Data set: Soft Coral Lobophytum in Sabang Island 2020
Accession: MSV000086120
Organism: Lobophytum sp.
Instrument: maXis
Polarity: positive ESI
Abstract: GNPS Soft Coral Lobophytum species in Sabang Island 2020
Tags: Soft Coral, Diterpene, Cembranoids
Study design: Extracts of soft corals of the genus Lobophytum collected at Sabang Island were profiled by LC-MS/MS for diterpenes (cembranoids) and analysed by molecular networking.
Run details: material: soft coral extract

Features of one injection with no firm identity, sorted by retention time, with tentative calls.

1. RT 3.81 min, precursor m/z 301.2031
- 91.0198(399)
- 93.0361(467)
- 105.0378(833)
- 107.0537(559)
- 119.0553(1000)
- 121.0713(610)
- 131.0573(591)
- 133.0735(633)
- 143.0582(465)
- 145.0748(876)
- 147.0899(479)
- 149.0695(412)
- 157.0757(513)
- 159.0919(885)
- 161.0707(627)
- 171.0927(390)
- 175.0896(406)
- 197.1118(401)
No confident match or formula.

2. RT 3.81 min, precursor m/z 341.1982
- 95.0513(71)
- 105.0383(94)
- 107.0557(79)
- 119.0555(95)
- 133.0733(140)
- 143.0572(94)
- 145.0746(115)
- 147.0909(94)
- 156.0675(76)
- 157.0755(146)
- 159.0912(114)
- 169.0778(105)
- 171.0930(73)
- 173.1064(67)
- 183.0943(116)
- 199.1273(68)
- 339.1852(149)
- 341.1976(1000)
Unknown.

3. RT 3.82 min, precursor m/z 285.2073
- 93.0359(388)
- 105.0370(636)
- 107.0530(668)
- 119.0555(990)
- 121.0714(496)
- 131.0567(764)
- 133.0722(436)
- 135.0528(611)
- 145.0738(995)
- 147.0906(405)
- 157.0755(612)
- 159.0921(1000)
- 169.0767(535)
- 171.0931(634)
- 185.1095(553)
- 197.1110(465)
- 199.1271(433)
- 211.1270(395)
Unassigned.

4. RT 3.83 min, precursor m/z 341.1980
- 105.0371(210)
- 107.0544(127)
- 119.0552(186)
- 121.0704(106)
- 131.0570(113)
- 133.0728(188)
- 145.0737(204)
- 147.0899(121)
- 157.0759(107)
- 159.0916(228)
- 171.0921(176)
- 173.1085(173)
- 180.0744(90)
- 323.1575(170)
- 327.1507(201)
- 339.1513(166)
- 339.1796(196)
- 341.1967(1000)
Not annotated.

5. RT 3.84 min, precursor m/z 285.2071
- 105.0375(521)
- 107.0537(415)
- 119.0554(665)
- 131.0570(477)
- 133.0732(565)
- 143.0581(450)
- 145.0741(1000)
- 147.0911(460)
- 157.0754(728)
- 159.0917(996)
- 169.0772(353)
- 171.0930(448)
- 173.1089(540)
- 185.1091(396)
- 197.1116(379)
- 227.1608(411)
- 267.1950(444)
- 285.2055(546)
Losses from the precursor: H2O to 267.1950.

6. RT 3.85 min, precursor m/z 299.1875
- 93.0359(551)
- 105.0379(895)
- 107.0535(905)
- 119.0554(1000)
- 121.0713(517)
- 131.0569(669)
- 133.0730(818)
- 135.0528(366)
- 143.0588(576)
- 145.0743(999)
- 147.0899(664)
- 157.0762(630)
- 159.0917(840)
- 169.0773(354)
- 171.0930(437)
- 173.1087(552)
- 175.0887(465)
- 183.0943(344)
Unassigned.

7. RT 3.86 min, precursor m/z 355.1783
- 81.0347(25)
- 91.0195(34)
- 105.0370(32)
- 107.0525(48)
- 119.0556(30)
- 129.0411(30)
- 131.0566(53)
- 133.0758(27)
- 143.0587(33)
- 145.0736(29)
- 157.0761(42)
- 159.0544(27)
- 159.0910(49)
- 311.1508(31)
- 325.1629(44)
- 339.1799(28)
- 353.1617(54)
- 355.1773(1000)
Unknown.

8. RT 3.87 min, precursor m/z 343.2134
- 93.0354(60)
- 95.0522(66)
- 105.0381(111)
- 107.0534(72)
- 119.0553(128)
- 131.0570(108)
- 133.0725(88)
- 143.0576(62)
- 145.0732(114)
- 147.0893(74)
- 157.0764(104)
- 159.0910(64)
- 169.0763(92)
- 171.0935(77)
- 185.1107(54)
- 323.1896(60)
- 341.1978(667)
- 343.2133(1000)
Fragments with one fitting formula: 169.0763 C11H9N2+. Candidate ion formulas, none certain: C19H27N4O2+ (score 0.20, explains 35%).

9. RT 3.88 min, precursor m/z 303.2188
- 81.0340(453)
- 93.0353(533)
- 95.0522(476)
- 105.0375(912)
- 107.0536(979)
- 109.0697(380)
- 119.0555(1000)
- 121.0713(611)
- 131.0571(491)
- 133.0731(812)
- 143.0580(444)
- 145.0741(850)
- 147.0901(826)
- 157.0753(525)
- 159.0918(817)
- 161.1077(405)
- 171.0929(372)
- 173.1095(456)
Fragments with one fitting formula: 161.1077 C10H13N2+.

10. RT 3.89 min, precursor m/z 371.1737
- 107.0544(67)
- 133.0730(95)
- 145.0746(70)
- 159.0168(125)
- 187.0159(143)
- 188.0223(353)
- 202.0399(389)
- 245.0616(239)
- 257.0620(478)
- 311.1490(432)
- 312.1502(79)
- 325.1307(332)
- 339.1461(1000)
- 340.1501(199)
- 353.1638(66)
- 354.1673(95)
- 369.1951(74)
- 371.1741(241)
Losses from the precursor: CH4O to 339.1461, C2H6O to 325.1307.

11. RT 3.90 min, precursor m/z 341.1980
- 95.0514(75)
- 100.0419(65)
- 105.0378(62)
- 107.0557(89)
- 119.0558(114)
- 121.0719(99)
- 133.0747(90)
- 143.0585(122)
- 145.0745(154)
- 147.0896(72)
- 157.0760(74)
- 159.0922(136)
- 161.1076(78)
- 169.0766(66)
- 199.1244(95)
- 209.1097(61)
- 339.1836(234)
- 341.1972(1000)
Fragments with one fitting formula: 161.1076 C10H13N2+.

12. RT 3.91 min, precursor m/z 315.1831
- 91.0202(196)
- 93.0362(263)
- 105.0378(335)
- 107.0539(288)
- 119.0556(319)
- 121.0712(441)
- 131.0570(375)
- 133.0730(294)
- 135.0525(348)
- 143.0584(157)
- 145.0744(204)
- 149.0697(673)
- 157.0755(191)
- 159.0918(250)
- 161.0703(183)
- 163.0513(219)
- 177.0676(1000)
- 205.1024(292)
Unassigned.

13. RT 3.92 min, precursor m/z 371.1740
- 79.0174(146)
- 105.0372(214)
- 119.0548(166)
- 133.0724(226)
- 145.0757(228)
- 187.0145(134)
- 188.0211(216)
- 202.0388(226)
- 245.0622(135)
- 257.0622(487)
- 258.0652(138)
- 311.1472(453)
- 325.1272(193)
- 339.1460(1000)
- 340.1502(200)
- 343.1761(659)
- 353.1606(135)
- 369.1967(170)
Losses from the precursor: CH4O to 339.1460. Fragments with one fitting formula: 79.0174 C5H3O+.

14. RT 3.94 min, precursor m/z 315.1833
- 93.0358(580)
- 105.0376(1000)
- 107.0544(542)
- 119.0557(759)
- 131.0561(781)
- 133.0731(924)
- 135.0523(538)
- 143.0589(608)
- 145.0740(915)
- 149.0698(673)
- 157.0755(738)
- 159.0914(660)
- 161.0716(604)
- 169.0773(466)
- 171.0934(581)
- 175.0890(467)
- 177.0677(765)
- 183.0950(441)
No confident match or formula.

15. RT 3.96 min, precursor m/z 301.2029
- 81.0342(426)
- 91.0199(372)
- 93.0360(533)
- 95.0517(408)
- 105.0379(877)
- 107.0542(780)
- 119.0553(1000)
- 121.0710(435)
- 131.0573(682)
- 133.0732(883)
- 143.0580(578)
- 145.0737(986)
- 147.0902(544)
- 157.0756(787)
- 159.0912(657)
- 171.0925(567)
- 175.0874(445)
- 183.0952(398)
Not annotated.
